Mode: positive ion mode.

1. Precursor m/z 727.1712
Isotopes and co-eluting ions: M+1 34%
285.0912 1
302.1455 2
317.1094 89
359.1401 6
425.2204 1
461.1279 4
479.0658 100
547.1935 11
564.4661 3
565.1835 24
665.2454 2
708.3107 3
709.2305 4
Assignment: Tentative composition C31H35O20+. This scan alone may not settle the call. Eluted at 2370 s. Collision energy 35.

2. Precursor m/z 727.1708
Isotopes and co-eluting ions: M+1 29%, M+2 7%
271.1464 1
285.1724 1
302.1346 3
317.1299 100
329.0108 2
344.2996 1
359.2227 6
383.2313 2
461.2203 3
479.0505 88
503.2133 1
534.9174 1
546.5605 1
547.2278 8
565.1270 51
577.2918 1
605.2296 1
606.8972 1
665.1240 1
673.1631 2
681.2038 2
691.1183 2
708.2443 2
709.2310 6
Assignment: Tentative composition C31H35O20+. This scan alone may not settle the call. Eluted at 2375 s. Collision energy 35.

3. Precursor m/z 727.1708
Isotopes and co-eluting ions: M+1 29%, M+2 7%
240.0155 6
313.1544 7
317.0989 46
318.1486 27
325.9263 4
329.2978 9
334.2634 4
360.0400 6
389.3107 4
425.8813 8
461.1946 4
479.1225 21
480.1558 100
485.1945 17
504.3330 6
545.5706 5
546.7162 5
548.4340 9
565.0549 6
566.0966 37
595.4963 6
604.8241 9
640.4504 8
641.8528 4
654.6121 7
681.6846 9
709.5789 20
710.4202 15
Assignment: Tentative composition C31H35O20+. This scan alone may not settle the call. Eluted at 2375 s. Collision energy 35.

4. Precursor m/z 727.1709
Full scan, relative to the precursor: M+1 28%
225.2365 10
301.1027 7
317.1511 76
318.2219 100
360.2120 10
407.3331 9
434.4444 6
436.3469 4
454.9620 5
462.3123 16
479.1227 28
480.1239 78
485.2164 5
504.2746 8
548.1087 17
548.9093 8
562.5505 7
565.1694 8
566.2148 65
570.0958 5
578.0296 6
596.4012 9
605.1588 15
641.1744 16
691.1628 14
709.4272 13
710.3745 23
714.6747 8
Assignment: Tentative composition C31H35O20+. This scan alone may not settle the call. Eluted at 2377 s. Collision energy 35.

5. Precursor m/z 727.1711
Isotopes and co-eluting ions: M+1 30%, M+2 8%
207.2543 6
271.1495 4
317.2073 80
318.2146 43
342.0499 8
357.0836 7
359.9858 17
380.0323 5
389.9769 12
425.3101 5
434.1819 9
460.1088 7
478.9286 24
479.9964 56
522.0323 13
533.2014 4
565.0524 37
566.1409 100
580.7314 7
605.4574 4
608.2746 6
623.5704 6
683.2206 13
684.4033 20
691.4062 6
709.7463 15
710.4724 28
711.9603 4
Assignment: Not annotated. Eluted at 2398 s. Collision energy 35.

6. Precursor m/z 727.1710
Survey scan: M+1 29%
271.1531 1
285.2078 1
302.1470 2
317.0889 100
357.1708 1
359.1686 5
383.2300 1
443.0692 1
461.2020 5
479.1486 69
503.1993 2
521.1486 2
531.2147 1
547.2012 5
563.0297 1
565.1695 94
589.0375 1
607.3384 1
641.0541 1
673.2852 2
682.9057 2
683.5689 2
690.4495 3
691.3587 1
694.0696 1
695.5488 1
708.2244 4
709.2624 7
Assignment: Candidate ion formulas, none certain: C25H36N4O19P+, score 0.12. Eluted at 2399 s. Collision energy 35.

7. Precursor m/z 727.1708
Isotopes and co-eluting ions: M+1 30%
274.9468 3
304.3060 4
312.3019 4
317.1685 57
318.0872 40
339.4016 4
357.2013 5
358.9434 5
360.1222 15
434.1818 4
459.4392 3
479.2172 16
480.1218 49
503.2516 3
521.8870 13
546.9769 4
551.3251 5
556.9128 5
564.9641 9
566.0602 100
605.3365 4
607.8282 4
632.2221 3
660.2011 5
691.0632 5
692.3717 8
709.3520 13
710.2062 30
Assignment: Not annotated. Eluted at 2401 s. Collision energy 35.

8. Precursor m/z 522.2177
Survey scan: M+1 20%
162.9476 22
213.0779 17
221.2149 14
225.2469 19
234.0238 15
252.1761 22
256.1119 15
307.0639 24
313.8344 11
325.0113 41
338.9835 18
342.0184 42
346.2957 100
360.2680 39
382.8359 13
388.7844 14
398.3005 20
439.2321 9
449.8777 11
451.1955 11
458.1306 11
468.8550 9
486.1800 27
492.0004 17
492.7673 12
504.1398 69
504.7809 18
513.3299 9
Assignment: Tentative composition C22H36NO13+. This scan alone may not settle the call. Much of the strong signal is not assigned to this ion. Eluted at 2402 s. Collision energy 35.

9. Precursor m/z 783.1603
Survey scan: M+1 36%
287.0812 30
329.1204 4
353.0840 1
395.1863 3
449.1354 1
517.0848 9 C20H21O16+
535.1073 100 C24H23O14+
559.2027 6
577.0616 4
747.1411 2
764.1989 3
765.0118 7
Assignment: Ion C33H35O22+, likely [M+H]+ of C33H34O22; structure open. This scan alone may not settle the call. Confidence 0.71. Eluted at 2414 s. Collision energy 35.
Structure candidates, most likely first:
O=C(O)CC(=O)OCC1OC(Oc2cc(O)c3c(=O)cc(-c4ccc(O)c(OC5OC(COC(=O)CC(=O)O)C(O)C(O)C5O)c4)oc3c2)C(O)C(O)C1O as [M+H]+ (in silico) (0.06)
O=C(O)CC(=O)OCC1OC(Oc2cc3c(OC4OC(COC(=O)CC(=O)O)C(O)C(O)C4O)cc(O)cc3[o+]c2-c2ccc(O)c(O)c2)C(O)C(O)C1O as [M]+ (0.05)
other (0.89)

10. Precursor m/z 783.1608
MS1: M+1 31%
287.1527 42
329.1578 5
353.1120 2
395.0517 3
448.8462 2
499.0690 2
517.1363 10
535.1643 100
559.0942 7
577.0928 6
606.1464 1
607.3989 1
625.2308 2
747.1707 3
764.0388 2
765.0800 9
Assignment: Tentative composition C33H35O22+. This scan alone may not settle the call. Eluted at 2416 s. Collision energy 35.

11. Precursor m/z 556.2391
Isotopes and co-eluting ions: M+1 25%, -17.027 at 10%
161.1101 8
163.0781 9
175.2169 13
187.0936 5
192.9017 9
217.2398 5
291.0755 6
309.9777 6
311.2233 16 C21H29NO+•
323.0858 22 C11H17NO10+•
325.1716 6
327.1329 12
329.1356 5
341.1479 79 C16H23NO7+•
343.2615 6
359.1185 74 C12H23O12+
388.1517 8
393.0873 6
422.1785 4
466.0750 6
498.4075 5
502.7136 100
519.3832 9
520.5822 11
530.9088 4
537.2659 17
538.1756 20
539.2720 10
Assignment: Tentative composition C26H38NO12+. This scan alone may not settle the call. Confidence 0.76. Eluted at 2424 s. Collision energy 35.

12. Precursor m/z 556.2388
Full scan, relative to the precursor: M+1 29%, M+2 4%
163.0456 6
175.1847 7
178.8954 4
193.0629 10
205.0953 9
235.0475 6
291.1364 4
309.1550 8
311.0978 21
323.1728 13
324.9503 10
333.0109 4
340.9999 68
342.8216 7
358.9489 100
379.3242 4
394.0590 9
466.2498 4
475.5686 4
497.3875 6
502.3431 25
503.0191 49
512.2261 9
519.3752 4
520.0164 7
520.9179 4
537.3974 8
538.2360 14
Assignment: Tentative composition C26H38NO12+. This scan alone may not settle the call. Much of the strong signal is not assigned to this ion. Eluted at 2425 s. Collision energy 35.

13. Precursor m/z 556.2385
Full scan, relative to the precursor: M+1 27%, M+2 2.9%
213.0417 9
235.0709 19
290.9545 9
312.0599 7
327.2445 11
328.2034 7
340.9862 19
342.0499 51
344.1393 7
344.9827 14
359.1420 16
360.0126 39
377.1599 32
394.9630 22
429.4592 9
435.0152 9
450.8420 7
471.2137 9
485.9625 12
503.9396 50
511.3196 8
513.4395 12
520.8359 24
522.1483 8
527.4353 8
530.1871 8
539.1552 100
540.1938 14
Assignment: Tentative composition C26H38NO12+. This scan alone may not settle the call. Much of the strong signal is not assigned to this ion. Eluted at 2430 s. Collision energy 35.

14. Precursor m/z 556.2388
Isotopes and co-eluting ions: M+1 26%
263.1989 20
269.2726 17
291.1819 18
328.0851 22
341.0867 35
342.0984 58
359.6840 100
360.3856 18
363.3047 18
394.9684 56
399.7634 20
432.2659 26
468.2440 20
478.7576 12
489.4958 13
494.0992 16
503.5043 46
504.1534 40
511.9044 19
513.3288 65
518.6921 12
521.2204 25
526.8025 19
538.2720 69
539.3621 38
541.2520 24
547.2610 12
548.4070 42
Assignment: Tentative composition C26H38NO12+. This scan alone may not settle the call. Much of the strong signal is not assigned to this ion. Eluted at 2434 s. Collision energy 35.

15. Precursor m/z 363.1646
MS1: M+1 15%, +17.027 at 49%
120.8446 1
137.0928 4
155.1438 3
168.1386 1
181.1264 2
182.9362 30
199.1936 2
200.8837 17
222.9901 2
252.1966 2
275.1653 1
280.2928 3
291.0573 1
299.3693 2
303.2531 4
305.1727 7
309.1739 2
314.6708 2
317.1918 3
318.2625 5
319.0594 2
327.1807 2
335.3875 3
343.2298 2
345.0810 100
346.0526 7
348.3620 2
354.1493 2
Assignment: Tentative composition C16H27O9+. This scan alone may not settle the call. Much of the strong signal is not assigned to this ion. Eluted at 2438 s. Collision energy 35.

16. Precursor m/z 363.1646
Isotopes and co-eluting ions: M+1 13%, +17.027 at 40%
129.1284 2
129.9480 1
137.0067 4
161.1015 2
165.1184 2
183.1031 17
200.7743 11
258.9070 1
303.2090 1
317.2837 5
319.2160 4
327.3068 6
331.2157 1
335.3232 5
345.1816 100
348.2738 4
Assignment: Tentative composition C16H27O9+. This scan alone may not settle the call. Much of the strong signal is not assigned to this ion. Eluted at 2440 s. Collision energy 35.

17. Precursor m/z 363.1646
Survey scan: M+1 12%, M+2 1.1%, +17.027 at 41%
137.1304 2
154.8612 3
164.9346 2
183.0871 30 C6H15O6+
200.8313 14
221.2771 1
223.9872 1
246.9574 1
275.9960 2
277.2398 2
305.2668 4
317.2620 8
319.3342 1
327.2852 6
335.2103 4
345.1544 100 C16H25O8+ (H2O lost)
348.0137 3
Assignment: Tentative composition C16H27O9+. This scan alone may not settle the call. Confidence 0.73. Eluted at 2441 s. Collision energy 35.

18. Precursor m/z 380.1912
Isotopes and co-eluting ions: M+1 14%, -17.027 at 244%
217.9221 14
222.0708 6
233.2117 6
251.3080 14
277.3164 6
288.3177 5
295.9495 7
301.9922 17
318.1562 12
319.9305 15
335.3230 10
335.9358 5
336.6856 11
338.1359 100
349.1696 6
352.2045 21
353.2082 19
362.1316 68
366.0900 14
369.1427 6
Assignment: Tentative composition C16H30NO9+. Another ion of the same compound would help confirm this. Much of the strong signal is not assigned to this ion. Eluted at 2441 s. Collision energy 35.

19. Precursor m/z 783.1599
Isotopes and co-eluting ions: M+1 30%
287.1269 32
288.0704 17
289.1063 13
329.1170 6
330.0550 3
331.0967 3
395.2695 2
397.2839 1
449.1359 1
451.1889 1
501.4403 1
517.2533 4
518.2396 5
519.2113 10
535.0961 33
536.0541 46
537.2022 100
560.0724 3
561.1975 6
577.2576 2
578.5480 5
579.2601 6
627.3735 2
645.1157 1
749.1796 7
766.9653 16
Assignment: Tentative composition C33H35O22+. This scan alone may not settle the call. Eluted at 2442 s. Collision energy 35.

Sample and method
Listed for the study as a whole: Petroselinum crispum, blank sample
Instrument: LTQ-FT (Thermo Fisher Scientific)
Sample: organism: Petroselinum crispum; tissue: shoot; treatment: greenhouse grown, 34S labeled; cultivar: Paramount
Data set: LC-MS analysis of parsley
